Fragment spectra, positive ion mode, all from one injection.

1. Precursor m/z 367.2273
Masse 367.2299, Int. 100 (C24H31O3+ precursor) / Masse 307.2061, Int. 68 (C22H27O+ (C2H4O2 lost)) / Masse 219.1742, Int. 35 (C15H23O+) / Masse 173.0958, Int. 28 (C12H13O+) / Masse 95.0860, Int. 28 (C7H11+) / Masse 133.1014, Int. 25 (C10H13+) / Masse 293.1907, Int. 25 (C21H25O+ (C3H6O2 lost)) / Masse 119.0859, Int. 24 (C9H11+) / Masse 81.0705, Int. 24 (C6H9+) / Masse 107.0859, Int. 23 (C8H11+)
Call: Ion formula probably C24H31O3+. Estimated probability 0.85. Eluted at 10.8 min.

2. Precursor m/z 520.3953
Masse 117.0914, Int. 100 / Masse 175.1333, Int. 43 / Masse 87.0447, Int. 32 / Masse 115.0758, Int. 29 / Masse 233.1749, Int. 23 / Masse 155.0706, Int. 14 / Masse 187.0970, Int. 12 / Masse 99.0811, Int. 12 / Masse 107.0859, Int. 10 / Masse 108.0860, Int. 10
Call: Small ions: 155.0706 C8H11O3+, 117.0914 C6H13O2+, 115.0758 C6H11O2+, 107.0859 C8H11+, 99.0811 C6H11O+, 87.0447 C4H7O2+. Tentative formulas, best first: C26H54N3O7+, score 0.32. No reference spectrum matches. Eluted at 10.8 min.

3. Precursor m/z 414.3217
Masse 271.1541, Int. 100 (C14H23O5+) / Masse 121.0651, Int. 98 (C8H9O+) / Masse 89.0603, Int. 59 / Masse 165.0912, Int. 55 (C10H13O2+) / Masse 133.0862, Int. 32 / Masse 99.0446, Int. 19 (C5H7O2+) / Masse 85.1018, Int. 17 (C6H13+) / Masse 209.1169, Int. 15 / Masse 93.0705, Int. 14 (C7H9+) / Masse 397.2950, Int. 9 (C23H41O5+ (NH3 lost))
Call: Ion C23H44NO5+, likely [M+NH4]+ of C23H40O5; structure open. Estimated probability 0.98. Eluted at 10.7 min.
Possible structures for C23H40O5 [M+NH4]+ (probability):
- CCCCCCC(C)(C)c1ccc(OCCOCCOCCOCCO)cc1: 0.30
- none of these: 0.70

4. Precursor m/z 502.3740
Masse 89.0604, Int. 100 / Masse 121.0651, Int. 74 (C8H9O+) / Masse 133.0862, Int. 64 / Masse 165.0912, Int. 47 (C10H13O2+) / Masse 359.2067, Int. 37 (C18H31O7+) / Masse 291.2317, Int. 31 / Masse 149.0963, Int. 24 (C10H13O+) / Masse 485.3473, Int. 20 (C27H49O7+ (NH3 lost)) / Masse 147.0806, Int. 18 (C10H11O+) / Masse 135.0806, Int. 16 (C9H11O+)
Call: Tentatively CCCCCCCCCc1ccc(OCCOCCOCCOCCOCCOCCO)cc1 or a related isomer (C27H48O7, [M+NH4]+). Class: Benzene and substituted derivatives. Estimated probability 0.51. Eluted at 10.7 min.
Possible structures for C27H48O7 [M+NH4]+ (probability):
- CCCCCCC(C)(C)c1ccc(OCCOCCOCCOCCOCCOCCO)cc1: 0.21
- CCCCCCCCCc1ccc(OCCOCCOCCOCCOCCOCCO)cc1: 0.14
- none of these: 0.65

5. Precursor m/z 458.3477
Masse 121.0651, Int. 100 (C8H9O+) / Masse 89.0603, Int. 95 / Masse 315.1804, Int. 95 (C16H27O6+) / Masse 133.0862, Int. 74 / Masse 165.0912, Int. 59 (C10H13O2+) / Masse 291.2320, Int. 30 / Masse 85.1018, Int. 26 (C6H13+) / Masse 441.3212, Int. 26 (C25H45O6+ (NH3 lost)) / Masse 209.1171, Int. 23 (C12H17O3+) / Masse 247.2058, Int. 20 (C17H27O+)
Call: Tentatively CCCCCCCCCc1ccc(OCCOCCOCCOCCOCCO)cc1 or a related isomer (C25H44O6, [M+NH4]+). Class: Benzene and substituted derivatives. Estimated probability 0.51. Eluted at 10.7 min.
Possible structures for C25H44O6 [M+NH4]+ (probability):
- CCCCCCC(C)(C)c1ccc(OCCOCCOCCOCCOCCO)cc1: 0.28
- CCCCCCCCCc1ccc(OCCOCCOCCOCCOCCO)cc1: 0.14
- none of these: 0.58

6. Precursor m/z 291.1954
Masse 203.1069, Int. 100 (C13H15O2+ (C5H12O lost)) / Masse 259.1691, Int. 57 / Masse 147.0441, Int. 56 (C9H7O2+) / Masse 235.1323, Int. 55 / Masse 276.1510, Int. 45 / Masse 291.1983, Int. 44 (C18H27O3+ precursor) / Masse 179.0704, Int. 38 (C10H11O3+) / Masse 261.1270, Int. 37 / Masse 231.1743, Int. 22 (C16H23O+ (C2H4O2 lost)) / Masse 157.1016, Int. 21 (C12H13+)
Call: Tentatively COC(=O)C=Cc1cc(C(C)(C)C)c(O)c(C(C)(C)C)c1 or a related isomer (C18H26O3, [M+H]+). Estimated probability 0.51. Eluted at 10.7 min.
Possible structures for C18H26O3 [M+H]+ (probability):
- COC(=O)C=Cc1cc(C(C)(C)C)c(O)c(C(C)(C)C)c1: 0.27
- COC(=O)C=Cc1cc(C(C)(C)C)cc(C(C)(C)C)c1O: 0.03
- none of these: 0.70

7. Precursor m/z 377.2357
Masse 119.0165, Int. 100 (C4H7O2S+) / Masse 105.0010, Int. 57 (C3H5O2S+) / Masse 171.1169, Int. 17 (C13H15+) / Masse 345.2103, Int. 15 (C18H33O4S+ (CH4O lost)) / Masse 243.2109, Int. 15 (C18H27+) / Masse 328.1992, Int. 13 / Masse 87.0447, Int. 12 (C4H7O2+) / Masse 95.0862, Int. 12 (C7H11+) / Masse 191.0374, Int. 11 (C7H11O4S+) / Masse 85.1019, Int. 11 (C6H13+)
Call: Ion formula probably C19H37O5S+. Estimated probability 0.53. Eluted at 10.8 min.

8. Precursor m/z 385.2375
Masse 385.2365, Int. 100 (C24H33O4+ precursor) / Masse 324.3263, Int. 82 / Masse 268.2639, Int. 77 / Masse 275.2011, Int. 71 (C18H27O2+) / Masse 117.0551, Int. 50 (C5H9O3+) / Masse 353.2119, Int. 35 (C23H29O3+ (CH4O lost)) / Masse 109.1016, Int. 29 (C8H13+) / Masse 95.0861, Int. 29 (C7H11+) / Masse 133.0647, Int. 25 (C9H9O+) / Masse 111.0447, Int. 25 (C6H7O2+)
Call: The ion is C24H33O4+. Estimated probability 0.98. Eluted at 10.8 min.

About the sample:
Source given for the study: environmental samples
Acquired on: Q Exactive
Study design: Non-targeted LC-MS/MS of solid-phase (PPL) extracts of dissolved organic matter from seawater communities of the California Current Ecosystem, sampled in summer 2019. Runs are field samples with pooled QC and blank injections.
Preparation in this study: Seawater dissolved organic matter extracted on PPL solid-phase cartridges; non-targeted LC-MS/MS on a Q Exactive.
Extract: PPL solid-phase extraction
Material: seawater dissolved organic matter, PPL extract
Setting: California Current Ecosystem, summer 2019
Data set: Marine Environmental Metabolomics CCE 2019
